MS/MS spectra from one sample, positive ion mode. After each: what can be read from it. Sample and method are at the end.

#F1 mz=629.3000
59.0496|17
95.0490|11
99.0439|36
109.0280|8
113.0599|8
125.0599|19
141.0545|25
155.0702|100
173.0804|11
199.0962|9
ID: Tentative formulas, best first: C27H49O16+ (93% of fragment height). The first would be C27H48O16 as [M+H]+. If C27H49O16+: main product ions: 199.0962 C10H15O4+, 173.0804 C8H13O4+, 155.0702 C8H11O3+, 141.0545 C7H9O3+, 125.0599 C7H9O2+, 113.0599 C6H9O2+, 109.0280 C6H5O2+, 99.0439 C5H7O2+, 95.0490 C6H7O+, 59.0496 C3H7O+. RT = 6.1 min

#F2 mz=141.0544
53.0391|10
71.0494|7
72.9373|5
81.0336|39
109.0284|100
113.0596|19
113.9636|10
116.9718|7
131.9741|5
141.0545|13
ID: Ion C7H9O3+, likely [M+H]+ of C7H8O3; structure open. RT = 6.1 min.
Peak assignments: 53.0391: C4H5+ (loss of C3H4O3); 71.0494: C4H7O+ (loss of C3H2O2); 81.0336: C5H5O+ (loss of C2H4O2); 109.0284: C6H5O2+ (loss of CH4O); 113.0596: C6H9O2+ (loss of CO); 141.0545: C7H9O3+ precursor

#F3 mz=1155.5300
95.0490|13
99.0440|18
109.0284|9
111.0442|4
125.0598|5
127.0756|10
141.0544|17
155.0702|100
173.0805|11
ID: Fragments with one fitting formula: 127.0756 C7H11O2+, 125.0598 C7H9O2+, 109.0284 C6H5O2+. RT = 6.1 min

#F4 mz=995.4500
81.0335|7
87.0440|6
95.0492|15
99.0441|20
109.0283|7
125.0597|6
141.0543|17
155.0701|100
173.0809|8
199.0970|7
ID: Fragments with one fitting formula: 125.0597 C7H9O2+, 99.0441 C5H7O2+, 95.0492 C6H7O+, 87.0440 C4H7O2+. RT = 6.1 min

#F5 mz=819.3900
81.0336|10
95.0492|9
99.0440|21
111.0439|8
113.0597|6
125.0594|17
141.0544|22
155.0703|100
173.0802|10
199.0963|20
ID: Fragments with one fitting formula: 155.0703 C8H11O3+, 95.0492 C6H7O+, 81.0336 C5H5O+. RT = 6.1 min

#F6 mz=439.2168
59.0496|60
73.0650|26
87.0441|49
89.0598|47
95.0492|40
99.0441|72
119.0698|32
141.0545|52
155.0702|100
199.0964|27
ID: Best ion formula, uncertain: C19H35O11+. RT = 6.2 min.
Peak assignments: 59.0496: C3H7O+; 73.0650: C4H9O+; 87.0441: C4H7O2+; 89.0598: C4H9O2+; 95.0492: C6H7O+; 99.0441: C5H7O2+; 119.0698: C5H11O3+; 141.0545: C7H9O3+; 155.0702: C8H11O3+; 199.0964: C10H15O4+

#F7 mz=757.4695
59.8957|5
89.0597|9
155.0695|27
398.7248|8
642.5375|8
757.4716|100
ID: [M+Na]+ of C38H70O13, probably CC(C)(C)CC(C)(C)c1ccc(OCCOCCOCCOCCOCCOCCOCCOCCOCCOCCOCCOCCO)cc1. Likely class: Benzene and substituted derivatives. This ion alone may not settle the call. RT = 6.3 min.
Peak assignments: 89.0597: C4H9O2+ (*CCOCCO); 155.0695: C8H11O3+; 757.4716: C38H70NaO13+ precursor

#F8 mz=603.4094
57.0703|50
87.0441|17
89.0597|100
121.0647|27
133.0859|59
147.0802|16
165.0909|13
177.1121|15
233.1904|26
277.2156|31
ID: Tentatively Igepal CA, CC(C)(C)CC(C)(C)c1ccc(OCCOCCOCCOCCOCCOCCOCCOCCOCCO)cc1 (C32H58O10, [M+H]+). Likely class: Benzene and substituted derivatives. RT = 6.3 min.
Possible structures for C32H58O10 [M+H]+ (probability): 0.57 Igepal CA, CC(C)(C)CC(C)(C)c1ccc(OCCOCCOCCOCCOCCOCCOCCOCCOCCO)cc1; 0.43 none of these
Peak assignments: 57.0703: C4H9+; 87.0441: C4H7O2+; 89.0597: C4H9O2+; 121.0647: C8H9O+; 133.0859: C6H13O3+; 147.0802: C10H11O+; 165.0909: C10H13O2+; 177.1121: C8H17O4+; 233.1904: C16H25O+; 277.2156: C18H29O2+

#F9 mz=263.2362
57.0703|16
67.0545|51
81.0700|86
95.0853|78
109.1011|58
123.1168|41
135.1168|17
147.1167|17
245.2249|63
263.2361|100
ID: The ion is C18H31O+. Likely class: Fatty Acyls. RT = 6.4 min.
Peak assignments: 57.0703: C4H9+; 67.0545: C5H7+; 81.0700: C6H9+; 95.0853: C7H11+; 109.1011: C8H13+; 123.1168: C9H15+; 135.1168: C10H15+; 147.1167: C11H15+; 263.2361: C18H31O+ precursor

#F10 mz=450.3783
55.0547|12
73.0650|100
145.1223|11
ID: Ion C24H52NO6+, likely [M+NH4]+ of C24H48O6; structure open. RT = 6.5 min.
Possible structures for C24H48O6 [M+NH4]+ (probability): 0.48 1,6,11,16,21,26-hexaoxacyclotriacontane, C1CCOCCCCOCCCCOCCCCOCCCCOCCCCOC1; 0.52 none of these
Peak assignments: 55.0547: C4H7+; 73.0650: C4H9O+; 145.1223: C8H17O2+

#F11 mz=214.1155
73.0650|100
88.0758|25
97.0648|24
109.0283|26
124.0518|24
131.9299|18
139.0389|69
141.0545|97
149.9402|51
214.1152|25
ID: Ion C11H17O4+, likely [M+H]+ of C11H16O4; structure open. What was isolated is the M+1 isotope of that ion. RT = 6.6 min

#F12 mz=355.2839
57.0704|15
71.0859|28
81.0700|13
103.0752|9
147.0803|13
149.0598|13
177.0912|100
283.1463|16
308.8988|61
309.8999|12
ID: Best ion formula, uncertain: C21H39O4+. RT = 6.6 min.
Peak assignments: 57.0704: C4H9+; 71.0859: C5H11+; 81.0700: C6H9+; 103.0752: C5H11O2+; 147.0803: C10H11O+; 149.0598: C9H9O2+; 177.0912: C11H13O2+

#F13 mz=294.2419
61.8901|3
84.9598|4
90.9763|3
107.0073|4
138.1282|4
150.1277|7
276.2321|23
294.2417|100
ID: Ion C18H32NO2+, likely [M+H]+ of C18H31NO2; structure open. RT = 6.7 min.
Possible structures for C18H31NO2 [M+H]+ (probability): 0.21 CC(=CCC(C)C=C1CN2CCCC2C(C)(O)C1)C(C)O; 0.03 17-cyanoheptadec-9-enoic acid, N#CCCCCCCCC=CCCCCCCCC(=O)O; 0.76 none of these
Peak assignments: 138.1282: C9H16N+; 150.1277: C10H16N+; 276.2321: C18H30NO+ (loss of H2O); 294.2417: C18H32NO2+ precursor

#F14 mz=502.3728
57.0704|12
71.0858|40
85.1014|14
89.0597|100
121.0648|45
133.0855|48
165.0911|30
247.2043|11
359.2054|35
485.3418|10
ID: [M+NH4]+ of C27H48O7; a weak lead is CCCCCCCCCc1ccc(OCCOCCOCCOCCOCCOCCO)cc1 or something close to it. Likely class: Phenol ethers. RT = 6.8 min.
Possible structures for C27H48O7 [M+NH4]+ (probability): 0.41 CCCCCCCCCc1ccc(OCCOCCOCCOCCOCCOCCO)cc1; 0.15 CCCCCCC(C)(C)c1ccc(OCCOCCOCCOCCOCCOCCO)cc1; 0.05 CCCCCCCCCc1ccccc1OCCOCCOCCOCCOCCOCCO; 0.39 none of these
Peak assignments: 57.0704: C4H9+; 71.0858: C5H11+; 85.1014: C6H13+; 121.0648: C8H9O+; 165.0911: C10H13O2+; 247.2043: C17H27O+; 359.2054: C18H31O7+

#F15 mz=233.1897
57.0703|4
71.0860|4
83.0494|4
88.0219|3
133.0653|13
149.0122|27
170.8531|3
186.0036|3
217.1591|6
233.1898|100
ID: Best ion formula, uncertain: C16H25O+. RT = 6.8 min

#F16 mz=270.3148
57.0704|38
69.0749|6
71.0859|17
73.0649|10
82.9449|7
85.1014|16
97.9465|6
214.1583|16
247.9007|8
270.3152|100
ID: The ion is C18H40N+. Likely class: Organonitrogen compounds. A better scan would help confirm this. RT = 6.8 min.
Peak assignments: 57.0704: C4H9+; 71.0859: C5H11+; 85.1014: C6H13+; 270.3152: C18H40N+ precursor

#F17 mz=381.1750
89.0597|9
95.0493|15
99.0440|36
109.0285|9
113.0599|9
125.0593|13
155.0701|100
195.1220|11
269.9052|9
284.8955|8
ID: Ion C16H29O10+, likely [M+H]+ of C16H28O10; structure open. RT = 6.8 min.
Peak assignments: 89.0597: C4H9O2+; 95.0493: C6H7O+; 99.0440: C5H7O2+; 109.0285: C6H5O2+; 113.0599: C6H9O2+; 125.0593: C7H9O2+; 155.0701: C8H11O3+; 195.1220: C8H19O5+

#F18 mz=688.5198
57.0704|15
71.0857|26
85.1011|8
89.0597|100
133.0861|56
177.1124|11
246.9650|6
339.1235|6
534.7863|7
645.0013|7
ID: [M+NH4]+ of C34H70O12; a weak lead is CCCCCCCCCCCCOCCOCCOCCOCCOCCOCCOCCOCCOCCOCCOCCO or something close to it. Likely class: Organooxygen compounds. RT = 6.9 min.
Possible structures for C34H70O12 [M+NH4]+ (probability): 0.55 CCCCCCCCCCCCOCCOCCOCCOCCOCCOCCOCCOCCOCCOCCOCCO; 0.45 none of these
Peak assignments: 57.0704: C4H9+; 71.0857: C5H11+; 85.1011: C6H13+; 89.0597: C4H9O2+; 133.0861: C6H13O3+; 177.1124: C8H17O4+

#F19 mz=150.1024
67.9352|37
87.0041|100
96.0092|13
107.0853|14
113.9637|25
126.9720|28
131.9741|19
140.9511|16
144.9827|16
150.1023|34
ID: Best ion formula, uncertain: C8H12N3+. The call may need more than this one scan. Much of the strong signal is not assigned to this ion. RT = 7.1 min

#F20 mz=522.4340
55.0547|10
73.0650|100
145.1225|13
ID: Tentative formulas, best first: C32H60NO2S+ (79% of fragment height); C28H60NO7+ (79% of fragment height). If C32H60NO2S+: assigned ions: 145.1225 C8H17O2+, 73.0650 C4H9O+, 55.0547 C4H7+. RT = 7.1 min

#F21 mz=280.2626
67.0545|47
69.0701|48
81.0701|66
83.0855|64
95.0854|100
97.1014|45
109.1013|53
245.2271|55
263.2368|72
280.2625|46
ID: A weak lead: FA 18:2 amide, C18H33NO, [M+H]+. RT = 7.2 min.
Peak assignments: 67.0545: C5H7+; 69.0701: C5H9+; 81.0701: C6H9+; 83.0855: C6H11+; 95.0854: C7H11+; 97.1014: C7H13+; 109.1013: C8H13+; 245.2271: C18H29+ (loss of H2O + NH3); 263.2368: C18H31O+ (loss of NH3); 280.2625: C18H34NO+ precursor

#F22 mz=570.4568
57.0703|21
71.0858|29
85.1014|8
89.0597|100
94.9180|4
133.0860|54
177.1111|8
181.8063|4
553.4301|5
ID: [M+NH4]+ of C29H60O9; a weak lead is CCCCCCCCCCCCCOCCOCCOCCOCCOCCOCCOCCOCCO or something close to it. Likely class: Organooxygen compounds. RT = 7.3 min.
Possible structures for C29H60O9 [M+NH4]+ (probability): 0.33 CCCCCCCCCCCCCOCCOCCOCCOCCOCCOCCOCCOCCO; 0.05 CC(C)CCCCCCCCCCOCCOCCOCCOCCOCCOCCOCCOCCO; 0.04 CCCCCCCCCCCC(C)OCCOCCOCCOCCOCCOCCOCCOCCO; 0.58 none of these
Peak assignments: 57.0703: C4H9+; 71.0858: C5H11+; 85.1014: C6H13+; 89.0597: C4H9O2+; 133.0860: C6H13O3+; 177.1111: C8H17O4+; 553.4301: C29H61O9+ (loss of NH3)

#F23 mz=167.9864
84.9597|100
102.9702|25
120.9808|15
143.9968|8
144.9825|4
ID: Reads as inorganic or metal-containing ion. RT = 7.5 min

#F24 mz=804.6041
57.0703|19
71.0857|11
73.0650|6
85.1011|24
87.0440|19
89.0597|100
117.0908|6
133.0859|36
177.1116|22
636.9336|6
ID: [M+NH4]+ of C40H82O14; a weak lead is CCCCCCCCCCCCCCOCCOCCOCCOCCOCCOCCOCCOCCOCCOCCOCCOCCOCCO or something close to it. Likely class: Organooxygen compounds. RT = 7.5 min.
Possible structures for C40H82O14 [M+NH4]+ (probability): 0.50 CCCCCCCCCCCCCCOCCOCCOCCOCCOCCOCCOCCOCCOCCOCCOCCOCCOCCO; 0.50 none of these
Peak assignments: 57.0703: C4H9+; 71.0857: C5H11+; 73.0650: C4H9O+; 85.1011: C6H13+; 87.0440: C4H7O2+; 89.0597: C4H9O2+; 117.0908: C6H13O2+; 133.0859: C6H13O3+; 177.1116: C8H17O4+

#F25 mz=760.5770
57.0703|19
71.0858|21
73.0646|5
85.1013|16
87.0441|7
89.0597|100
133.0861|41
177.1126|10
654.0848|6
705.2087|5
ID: [M+NH4]+ of C38H78O13; a weak lead is CCCCCCCCCCCCCCOCCOCCOCCOCCOCCOCCOCCOCCOCCOCCOCCOCCO or something close to it. Likely class: Organooxygen compounds. RT = 7.6 min.
Possible structures for C38H78O13 [M+NH4]+ (probability): 0.52 CCCCCCCCCCCCCCOCCOCCOCCOCCOCCOCCOCCOCCOCCOCCOCCOCCO; 0.48 none of these
Peak assignments: 57.0703: C4H9+; 71.0858: C5H11+; 73.0646: C4H9O+; 85.1013: C6H13+; 87.0441: C4H7O2+; 89.0597: C4H9O2+; 133.0861: C6H13O3+; 177.1126: C8H17O4+

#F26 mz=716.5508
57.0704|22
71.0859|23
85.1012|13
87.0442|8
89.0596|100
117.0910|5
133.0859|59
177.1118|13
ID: [M+NH4]+ of C36H74O12; a weak lead is CCCCCCCCCCCCCCOCCOCCOCCOCCOCCOCCOCCOCCOCCOCCOCCO or something close to it. Likely class: Organooxygen compounds. RT = 7.6 min.
Possible structures for C36H74O12 [M+NH4]+ (probability): 0.56 CCCCCCCCCCCCCCOCCOCCOCCOCCOCCOCCOCCOCCOCCOCCOCCO; 0.44 none of these
Peak assignments: 57.0704: C4H9+; 71.0859: C5H11+; 85.1012: C6H13+; 87.0442: C4H7O2+; 89.0596: C4H9O2+; 117.0910: C6H13O2+; 133.0859: C6H13O3+; 177.1118: C8H17O4+

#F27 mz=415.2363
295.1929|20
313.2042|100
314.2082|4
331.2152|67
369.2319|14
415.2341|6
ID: Tentative formulas, best first: C19H35N4O4S+ (78% of fragment height). Mass differences fit CH2O2 to 369.2319. RT = 7.6 min

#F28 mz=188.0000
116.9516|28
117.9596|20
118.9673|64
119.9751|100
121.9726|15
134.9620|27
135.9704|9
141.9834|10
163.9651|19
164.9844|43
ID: Reads as inorganic or metal-containing ion. RT = 7.6 min

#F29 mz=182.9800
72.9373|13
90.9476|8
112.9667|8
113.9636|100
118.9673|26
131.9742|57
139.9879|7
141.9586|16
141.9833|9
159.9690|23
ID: Reads as inorganic or metal-containing ion. RT = 7.6 min

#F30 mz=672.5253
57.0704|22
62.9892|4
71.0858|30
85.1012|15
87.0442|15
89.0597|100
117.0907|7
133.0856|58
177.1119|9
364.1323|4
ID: [M+NH4]+ of C34H70O11; a weak lead is CCCCCCCCCCCCCCOCCOCCOCCOCCOCCOCCOCCOCCOCCOCCO or something close to it. Likely class: Organooxygen compounds. RT = 7.6 min.
Possible structures for C34H70O11 [M+NH4]+ (probability): 0.60 CCCCCCCCCCCCCCOCCOCCOCCOCCOCCOCCOCCOCCOCCOCCO; 0.40 none of these
Peak assignments: 57.0704: C4H9+; 71.0858: C5H11+; 85.1012: C6H13+; 87.0442: C4H7O2+; 89.0597: C4H9O2+; 117.0907: C6H13O2+; 133.0856: C6H13O3+; 177.1119: C8H17O4+

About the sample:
Sample origin: Homo sapiens
Mass spectrometer: Q Exactive
Preparation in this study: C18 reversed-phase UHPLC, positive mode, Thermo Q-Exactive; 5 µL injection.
Sample metadata: time: 12:00; method: C18 reversed-phase, positive mode, Q Exactive
Data set: SEED - - part 1 Jan 2018
MassIVE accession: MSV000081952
